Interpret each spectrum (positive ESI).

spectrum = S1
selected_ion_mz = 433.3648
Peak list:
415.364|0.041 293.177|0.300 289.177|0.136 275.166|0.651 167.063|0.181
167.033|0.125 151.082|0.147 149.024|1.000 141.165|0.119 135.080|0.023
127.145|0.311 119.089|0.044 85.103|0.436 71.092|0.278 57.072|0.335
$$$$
Ion formula probably C28H49O3+. RT = 293 s

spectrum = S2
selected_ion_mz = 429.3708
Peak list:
429.373|0.457(precursor) 233.152|0.043(C15H21O2+) 205.128|0.040 179.104|0.037 165.091|1.000(C10H13O2+)
137.093|0.033 109.104|0.044 88.112|0.026 57.074|0.021
$$$$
Ion formula probably C29H49O2+. This scan alone may not settle the call. (p = 0.88). RT = 298 s

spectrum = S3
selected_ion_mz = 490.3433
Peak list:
490.346|0.048(precursor) 473.317|1.000(C29H46O3P+) 417.277|0.022 417.252|0.253 361.194|0.384(C21H30O3P+)
305.132|0.124(C17H22O3P+) 100.109|0.087
$$$$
Ion formula probably C29H49NO3P+. (p = 0.64). RT = 272 s.
Ranked candidates for C29H45O3P [M+NH4]+: bis(2,4-ditert-butylphenyl) methyl phosphite, COP(Oc1ccc(C(C)(C)C)cc1C(C)(C)C)Oc1ccc(C(C)(C)C)cc1C(C)(C)C (30%); CC(C)(C)c1ccc(OP(C)(=O)Oc2ccc(C(C)(C)C)cc2C(C)(C)C)c(C(C)(C)C)c1 (11%); something else (59%)

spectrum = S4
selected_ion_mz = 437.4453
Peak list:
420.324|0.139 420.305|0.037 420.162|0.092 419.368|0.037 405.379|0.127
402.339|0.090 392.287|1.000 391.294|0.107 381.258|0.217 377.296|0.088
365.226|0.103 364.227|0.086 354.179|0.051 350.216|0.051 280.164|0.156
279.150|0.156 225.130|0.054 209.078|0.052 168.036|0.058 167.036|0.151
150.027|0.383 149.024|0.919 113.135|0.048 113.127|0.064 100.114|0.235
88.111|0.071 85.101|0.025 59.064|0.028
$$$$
Ion formula C28H57N2O+; adduct and structure open. This scan alone may not settle the call. RT = 267 s

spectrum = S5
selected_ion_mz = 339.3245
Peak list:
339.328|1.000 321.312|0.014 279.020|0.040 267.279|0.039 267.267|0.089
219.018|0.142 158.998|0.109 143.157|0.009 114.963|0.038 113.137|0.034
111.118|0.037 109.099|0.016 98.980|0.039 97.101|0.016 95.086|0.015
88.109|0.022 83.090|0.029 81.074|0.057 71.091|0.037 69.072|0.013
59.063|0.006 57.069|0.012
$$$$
Likely formula C22H42O2 ([M+H]+, ion C22H43O2+). RT = 287 s

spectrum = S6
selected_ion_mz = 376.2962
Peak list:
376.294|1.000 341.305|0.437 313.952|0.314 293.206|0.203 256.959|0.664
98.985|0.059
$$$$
Ion formula probably C22H43KNO+. This ion alone may not settle the call. RT = 267 s

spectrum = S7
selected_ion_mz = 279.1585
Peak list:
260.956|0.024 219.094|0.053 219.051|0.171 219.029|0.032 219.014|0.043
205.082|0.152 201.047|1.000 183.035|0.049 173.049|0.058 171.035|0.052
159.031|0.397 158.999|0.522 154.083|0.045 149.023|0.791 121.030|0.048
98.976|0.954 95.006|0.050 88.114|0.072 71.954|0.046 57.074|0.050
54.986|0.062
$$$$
Reads as calcium adduct ion (CaC10H27N2O4+). (p = 0.73). RT = 298 s

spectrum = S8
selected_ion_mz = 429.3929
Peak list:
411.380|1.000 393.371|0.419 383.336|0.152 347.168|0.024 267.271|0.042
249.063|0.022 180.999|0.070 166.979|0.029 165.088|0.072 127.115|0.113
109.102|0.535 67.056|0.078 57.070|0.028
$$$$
Ion formula probably C26H53O4+. This ion alone may not settle the call. RT = 269 s

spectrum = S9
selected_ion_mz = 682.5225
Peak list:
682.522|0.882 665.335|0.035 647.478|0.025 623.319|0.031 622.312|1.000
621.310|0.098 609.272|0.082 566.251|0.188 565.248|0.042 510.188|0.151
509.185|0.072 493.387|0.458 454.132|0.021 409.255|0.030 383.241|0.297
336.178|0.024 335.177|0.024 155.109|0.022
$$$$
Ion formula C39H72NO8+; adduct and structure open. RT = 291 s

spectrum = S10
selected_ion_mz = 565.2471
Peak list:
565.246|1.000(precursor) 509.183|0.730(C25H35O7P2+) 453.122|0.187(C21H27O7P2+) 397.060|0.053(C17H19O7P2+) 377.084|0.016
335.177|0.051 297.123|0.020 279.114|0.083 271.203|0.047 241.062|0.019
223.051|0.162 215.140|0.025 205.041|0.016
$$$$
Ion formula probably C29H43O7P2+. (p = 0.58). RT = 274 s

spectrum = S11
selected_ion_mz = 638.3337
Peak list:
638.337|0.193(precursor) 621.310|1.000(C33H51O7P2+) 565.247|0.179(C29H43O7P2+) 509.185|0.264(C25H35O7P2+) 453.123|0.070(C21H27O7P2+)
335.177|0.047 279.114|0.037 271.207|0.028 223.051|0.039
$$$$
Ion formula probably C33H54NO7P2+. (p = 0.59). RT = 296 s.
Ranked candidates for C33H50O7P2 [M+NH4]+: CC(C)(C)c1ccc(OP2OCC3(CO2)COP(=O)(Oc2ccc(C(C)(C)C)cc2C(C)(C)C)OC3)c(C(C)(C)C)c1 (38%); something else (62%)

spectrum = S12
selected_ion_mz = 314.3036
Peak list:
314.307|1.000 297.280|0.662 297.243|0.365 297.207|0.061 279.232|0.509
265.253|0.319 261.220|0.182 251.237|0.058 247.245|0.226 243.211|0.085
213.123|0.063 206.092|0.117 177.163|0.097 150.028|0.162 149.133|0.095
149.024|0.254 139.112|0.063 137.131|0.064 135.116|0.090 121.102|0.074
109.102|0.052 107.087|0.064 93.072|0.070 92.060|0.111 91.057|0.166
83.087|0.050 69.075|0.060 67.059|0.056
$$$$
Ion formula probably C19H40NO2+. This scan alone may not settle the call. RT = 285 s

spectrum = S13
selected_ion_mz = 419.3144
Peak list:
419.317|1.000(precursor) 293.174|0.126(C17H25O4+) 275.165|0.199(C17H23O3+) 167.032|0.025 149.024|0.854(C8H5O3+)
127.149|0.146(C9H19+) 121.028|0.033 85.103|0.099 71.088|0.161 57.073|0.059
$$$$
Likely Diisononyl phthalate, CC(C)CCCCCCOC(=O)c1ccccc1C(=O)OCCCCCCC(C)C or a close isomer (C26H42O4, [M+H]+). Likely class: Benzene and substituted derivatives. (p = 0.76). RT = 288 s.
Ranked candidates for C26H42O4 [M+H]+: Diisononyl phthalate, CC(C)CCCCCCOC(=O)c1ccccc1C(=O)OCCCCCCC(C)C (76%); Bis(3,5,5-trimethylhexyl) phthalate, CC(CCOC(=O)c1ccccc1C(=O)OCCC(C)CC(C)(C)C)CC(C)(C)C (8%); something else (16%)

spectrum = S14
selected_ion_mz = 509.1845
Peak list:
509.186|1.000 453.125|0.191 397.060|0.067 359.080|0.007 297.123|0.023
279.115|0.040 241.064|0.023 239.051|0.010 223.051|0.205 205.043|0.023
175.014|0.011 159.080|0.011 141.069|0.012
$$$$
Likely metal adduct ion. (p = 0.66). RT = 274 s

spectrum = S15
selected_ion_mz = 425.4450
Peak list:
408.330|0.084 393.339|0.055 365.195|0.026 327.290|0.038 240.156|0.054
239.153|0.043 205.122|0.040 119.090|0.030 88.114|1.000(C5H14N+) 88.077|0.089(C4H10NO+)
$$$$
Ion formula probably C27H57N2O+. This scan alone may not settle the call. (p = 0.80). RT = 265 s

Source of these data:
Species: Homo sapiens
Sample metadata: material: white adipose tissue; time: 7 days; method: positive ion mode; dose: 1 uM
Study: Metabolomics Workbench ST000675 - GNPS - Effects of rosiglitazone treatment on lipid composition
